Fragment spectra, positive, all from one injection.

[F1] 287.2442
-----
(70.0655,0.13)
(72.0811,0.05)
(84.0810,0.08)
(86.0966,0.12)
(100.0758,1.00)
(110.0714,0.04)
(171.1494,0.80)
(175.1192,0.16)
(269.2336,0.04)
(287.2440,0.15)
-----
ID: [M+H]+ of C14H30N4O2, probably N1,N12-Diacetylspermine, CC(=O)NCCCNCCCCNCCCNC(C)=O. Class: Carboximidic acids and derivatives. Estimated probability 0.72. Retention 15 s.
Peak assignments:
- 287.2440 C14H31N4O2+ precursor
- 269.2336 C14H29N4O+ (H2O lost)
- 175.1192 C6H15N4O2+
- 171.1494 C9H19N2O+ (*CCCCNCCCNC(C)=O)
- 110.0714 C5H8N3+
- 100.0758 C5H10NO+ (*CCCNC(C)=O)
- 86.0966 C5H12N+
- 84.0810 C5H10N+
- 72.0811 C4H10N+
- 70.0655 C4H8N+
Candidates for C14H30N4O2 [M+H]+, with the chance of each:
- 72% N1,N12-Diacetylspermine, CC(=O)NCCCNCCCCNCCCNC(C)=O
- 28% other

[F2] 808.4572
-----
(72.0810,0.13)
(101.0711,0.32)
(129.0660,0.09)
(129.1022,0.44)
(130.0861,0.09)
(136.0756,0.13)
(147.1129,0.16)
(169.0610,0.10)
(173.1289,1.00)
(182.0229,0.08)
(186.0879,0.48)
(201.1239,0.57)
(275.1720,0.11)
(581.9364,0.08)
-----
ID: Likely formula C37H61N9O11 ([M+H]+, ion C37H62N9O11+). Estimated probability 0.90. Retention 136 s.
Peak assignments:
- 201.1239 C9H17N2O3+
- 186.0879 C7H12N3O3+
- 173.1289 C8H17N2O2+
- 169.0610 C7H9N2O3+
- 147.1129 C6H15N2O2+
- 136.0756 C8H10NO+
- 130.0861 C6H12NO2+
- 129.1022 C6H13N2O+
- 129.0660 C5H9N2O2+
- 101.0711 C4H9N2O+
- 72.0810 C4H10N+

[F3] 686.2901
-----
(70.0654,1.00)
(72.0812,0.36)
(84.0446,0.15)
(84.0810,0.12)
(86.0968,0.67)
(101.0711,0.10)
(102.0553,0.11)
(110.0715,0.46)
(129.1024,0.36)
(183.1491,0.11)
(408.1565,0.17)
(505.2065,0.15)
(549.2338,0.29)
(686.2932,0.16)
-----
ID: Likely formula C33H41N7O8 ([M+Na]+, ion C33H41N7NaO8+). Class: Polypeptides. Another ion of the same compound would help confirm this. Estimated probability 0.90. Retention 143 s.
Peak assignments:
- 686.2932 C33H41N7NaO8+ precursor
- 183.1491 C10H19N2O+
- 129.1024 C6H13N2O+
- 110.0715 C5H8N3+
- 102.0553 C4H8NO2+
- 101.0711 C4H9N2O+
- 86.0968 C5H12N+
- 84.0810 C5H10N+
- 84.0446 C4H6NO+
- 72.0812 C4H10N+
- 70.0654 C4H8N+

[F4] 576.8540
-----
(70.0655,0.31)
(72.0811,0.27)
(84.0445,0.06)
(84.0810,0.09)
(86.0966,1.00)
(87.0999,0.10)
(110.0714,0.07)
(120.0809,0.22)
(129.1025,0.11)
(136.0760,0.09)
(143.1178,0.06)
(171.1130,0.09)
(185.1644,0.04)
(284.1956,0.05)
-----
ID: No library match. Formula: undetermined. By mass alone: 171.1130 C8H15N2O2+, 136.0760 C8H10NO+, 129.1025 C6H13N2O+, 120.0809 C8H10N+, 110.0714 C5H8N3+, 86.0966 C5H12N+, 84.0810 C5H10N+, 84.0445 C4H6NO+, 72.0811 C4H10N+, 70.0655 C4H8N+. Retention 207 s.

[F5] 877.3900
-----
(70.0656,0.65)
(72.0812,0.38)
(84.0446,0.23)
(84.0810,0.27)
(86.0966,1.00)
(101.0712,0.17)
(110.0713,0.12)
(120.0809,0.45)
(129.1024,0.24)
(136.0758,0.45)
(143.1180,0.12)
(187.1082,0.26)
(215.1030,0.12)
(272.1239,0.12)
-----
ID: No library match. Formula: undetermined. By mass alone: 143.1180 C7H15N2O+, 136.0758 C8H10NO+, 129.1024 C6H13N2O+, 120.0809 C8H10N+, 110.0713 C5H8N3+, 101.0712 C4H9N2O+, 86.0966 C5H12N+, 84.0810 C5H10N+, 84.0446 C4H6NO+, 72.0812 C4H10N+, 70.0656 C4H8N+. Retention 251 s.

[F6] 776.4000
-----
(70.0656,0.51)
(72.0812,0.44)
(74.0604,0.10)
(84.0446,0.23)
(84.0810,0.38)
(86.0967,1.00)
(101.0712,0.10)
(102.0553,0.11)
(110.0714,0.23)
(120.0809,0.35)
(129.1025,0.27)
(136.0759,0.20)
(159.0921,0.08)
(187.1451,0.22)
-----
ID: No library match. Formula: undetermined. By mass alone: 159.0921 C10H11N2+, 136.0759 C8H10NO+, 129.1025 C6H13N2O+, 120.0809 C8H10N+, 110.0714 C5H8N3+, 102.0553 C4H8NO2+, 101.0712 C4H9N2O+, 86.0967 C5H12N+, 84.0810 C5H10N+, 84.0446 C4H6NO+, 74.0604 C3H8NO+, 72.0812 C4H10N+, 70.0656 C4H8N+. Retention 259 s.

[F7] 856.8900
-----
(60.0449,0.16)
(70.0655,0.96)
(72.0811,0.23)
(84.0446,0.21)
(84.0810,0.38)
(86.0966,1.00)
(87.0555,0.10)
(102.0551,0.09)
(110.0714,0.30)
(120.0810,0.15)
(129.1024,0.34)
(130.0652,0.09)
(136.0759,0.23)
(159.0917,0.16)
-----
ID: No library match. Formula: undetermined. By mass alone: 159.0917 C10H11N2+, 136.0759 C8H10NO+, 130.0652 C9H8N+, 129.1024 C6H13N2O+, 120.0810 C8H10N+, 110.0714 C5H8N3+, 102.0551 C4H8NO2+, 87.0555 C3H7N2O+, 86.0966 C5H12N+, 84.0810 C5H10N+, 84.0446 C4H6NO+, 72.0811 C4H10N+, 70.0655 C4H8N+, 60.0449 C2H6NO+. Retention 267 s.

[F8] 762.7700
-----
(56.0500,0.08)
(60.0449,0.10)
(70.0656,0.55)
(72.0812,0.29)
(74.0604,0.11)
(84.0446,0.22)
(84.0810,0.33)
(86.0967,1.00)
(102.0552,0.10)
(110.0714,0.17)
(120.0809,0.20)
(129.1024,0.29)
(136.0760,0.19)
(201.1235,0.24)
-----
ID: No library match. Formula: undetermined. By mass alone: 136.0760 C8H10NO+, 129.1024 C6H13N2O+, 120.0809 C8H10N+, 110.0714 C5H8N3+, 102.0552 C4H8NO2+, 86.0967 C5H12N+, 84.0810 C5H10N+, 84.0446 C4H6NO+, 74.0604 C3H8NO+, 72.0812 C4H10N+, 70.0656 C4H8N+, 60.0449 C2H6NO+, 56.0500 C3H6N+. Retention 269 s.

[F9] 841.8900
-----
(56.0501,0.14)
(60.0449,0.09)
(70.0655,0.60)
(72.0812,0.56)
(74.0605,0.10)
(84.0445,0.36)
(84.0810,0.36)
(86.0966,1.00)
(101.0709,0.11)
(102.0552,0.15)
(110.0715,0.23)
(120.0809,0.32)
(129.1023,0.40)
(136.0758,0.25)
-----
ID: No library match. Formula: undetermined. By mass alone: 136.0758 C8H10NO+, 129.1023 C6H13N2O+, 120.0809 C8H10N+, 110.0715 C5H8N3+, 102.0552 C4H8NO2+, 101.0709 C4H9N2O+, 86.0966 C5H12N+, 84.0810 C5H10N+, 84.0445 C4H6NO+, 74.0605 C3H8NO+, 72.0812 C4H10N+, 70.0655 C4H8N+, 60.0449 C2H6NO+, 56.0501 C3H6N+. Retention 276 s.

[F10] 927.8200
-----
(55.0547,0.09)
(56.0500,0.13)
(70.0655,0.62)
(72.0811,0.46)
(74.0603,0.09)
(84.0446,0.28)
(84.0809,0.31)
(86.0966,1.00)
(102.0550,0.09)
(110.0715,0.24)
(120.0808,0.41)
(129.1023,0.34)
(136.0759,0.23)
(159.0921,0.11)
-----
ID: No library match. Formula: undetermined. By mass alone: 159.0921 C10H11N2+, 136.0759 C8H10NO+, 129.1023 C6H13N2O+, 120.0808 C8H10N+, 110.0715 C5H8N3+, 102.0550 C4H8NO2+, 86.0966 C5H12N+, 84.0809 C5H10N+, 84.0446 C4H6NO+, 74.0603 C3H8NO+, 72.0811 C4H10N+, 70.0655 C4H8N+, 56.0500 C3H6N+, 55.0547 C4H7+. Retention 307 s.

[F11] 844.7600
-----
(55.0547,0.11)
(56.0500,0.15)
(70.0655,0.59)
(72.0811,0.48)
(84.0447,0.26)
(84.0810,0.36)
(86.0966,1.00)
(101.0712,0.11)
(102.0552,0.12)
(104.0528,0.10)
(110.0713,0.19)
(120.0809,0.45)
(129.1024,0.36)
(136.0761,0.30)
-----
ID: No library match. Formula: undetermined. By mass alone: 136.0761 C8H10NO+, 129.1024 C6H13N2O+, 120.0809 C8H10N+, 110.0713 C5H8N3+, 102.0552 C4H8NO2+, 101.0712 C4H9N2O+, 86.0966 C5H12N+, 84.0810 C5H10N+, 84.0447 C4H6NO+, 72.0811 C4H10N+, 70.0655 C4H8N+, 56.0500 C3H6N+, 55.0547 C4H7+. Retention 312 s.

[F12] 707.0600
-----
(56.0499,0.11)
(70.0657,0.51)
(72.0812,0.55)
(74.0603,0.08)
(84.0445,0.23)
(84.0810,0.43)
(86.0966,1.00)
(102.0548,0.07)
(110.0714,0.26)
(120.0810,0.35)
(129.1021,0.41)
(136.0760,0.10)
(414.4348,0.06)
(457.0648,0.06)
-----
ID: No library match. Formula: undetermined. By mass alone: 136.0760 C8H10NO+, 120.0810 C8H10N+, 110.0714 C5H8N3+, 102.0548 C4H8NO2+, 86.0966 C5H12N+, 84.0810 C5H10N+, 84.0445 C4H6NO+, 74.0603 C3H8NO+, 72.0812 C4H10N+, 70.0657 C4H8N+, 56.0499 C3H6N+. Retention 320 s.

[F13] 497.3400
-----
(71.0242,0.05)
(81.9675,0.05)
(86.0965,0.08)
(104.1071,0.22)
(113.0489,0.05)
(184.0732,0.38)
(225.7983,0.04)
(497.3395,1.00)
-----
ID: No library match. Formula candidates: C27H49N2O4S+ 0.11. By mass alone: 104.1071 C5H14NO+, 86.0965 C5H12N+, 71.0242 C2H3N2O+. Retention 340 s.

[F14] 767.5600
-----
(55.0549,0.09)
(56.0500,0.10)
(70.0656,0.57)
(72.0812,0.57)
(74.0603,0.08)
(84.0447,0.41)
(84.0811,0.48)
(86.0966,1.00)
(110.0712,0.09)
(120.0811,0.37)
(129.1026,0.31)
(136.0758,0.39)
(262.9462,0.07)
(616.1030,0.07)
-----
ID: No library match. Formula: undetermined. By mass alone: 136.0758 C8H10NO+, 129.1026 C6H13N2O+, 120.0811 C8H10N+, 110.0712 C5H8N3+, 86.0966 C5H12N+, 84.0811 C5H10N+, 84.0447 C4H6NO+, 74.0603 C3H8NO+, 72.0812 C4H10N+, 70.0656 C4H8N+, 56.0500 C3H6N+, 55.0549 C4H7+. Retention 351 s.

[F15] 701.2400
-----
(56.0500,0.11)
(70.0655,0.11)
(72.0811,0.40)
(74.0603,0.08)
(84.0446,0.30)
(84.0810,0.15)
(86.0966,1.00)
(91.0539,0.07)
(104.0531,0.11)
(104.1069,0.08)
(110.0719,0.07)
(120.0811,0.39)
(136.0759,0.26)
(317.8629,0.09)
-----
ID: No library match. Formula: undetermined. By mass alone: 136.0759 C8H10NO+, 120.0811 C8H10N+, 104.1069 C5H14NO+, 91.0539 C7H7+, 86.0966 C5H12N+, 84.0810 C5H10N+, 84.0446 C4H6NO+, 74.0603 C3H8NO+, 72.0811 C4H10N+, 70.0655 C4H8N+, 56.0500 C3H6N+. Retention 372 s.

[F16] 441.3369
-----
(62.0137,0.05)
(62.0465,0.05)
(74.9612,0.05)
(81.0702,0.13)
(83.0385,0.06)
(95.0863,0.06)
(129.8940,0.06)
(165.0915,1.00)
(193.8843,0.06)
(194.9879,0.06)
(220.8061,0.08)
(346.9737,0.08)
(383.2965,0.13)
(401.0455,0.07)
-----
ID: Best ion formula, uncertain: C29H45O3+. Class: Prenol lipids. Estimated probability 0.87. Retention 433 s.
Peak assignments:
- 383.2965 C26H39O2+ (C3H6O lost)
- 165.0915 C10H13O2+
- 95.0863 C7H11+
- 81.0702 C6H9+
Candidates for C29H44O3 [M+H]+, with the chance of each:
- 10% 13'-hydroxy-alpha-tocotrienol, CC(=CCCC(C)=CCCC(C)=CCCC1(C)CCc2c(C)c(O)c(C)c(C)c2O1)CO
- 90% other

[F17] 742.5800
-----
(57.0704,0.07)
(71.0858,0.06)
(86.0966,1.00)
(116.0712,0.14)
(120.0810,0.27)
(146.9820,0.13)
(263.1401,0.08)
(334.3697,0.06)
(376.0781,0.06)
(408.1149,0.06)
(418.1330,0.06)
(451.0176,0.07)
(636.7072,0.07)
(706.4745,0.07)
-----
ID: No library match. Formula candidates: C40H81NNaO9+ 0.36. By mass alone: 120.0810 C8H10N+, 116.0712 C5H10NO2+, 86.0966 C5H12N+, 71.0858 C5H11+, 57.0704 C4H9+. Retention 479 s.

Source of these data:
Species: Mus musculus
MS platform: Q Exactive
Run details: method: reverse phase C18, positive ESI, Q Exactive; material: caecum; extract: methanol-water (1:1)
Title: ABX 3D Mouse Plates 1-16
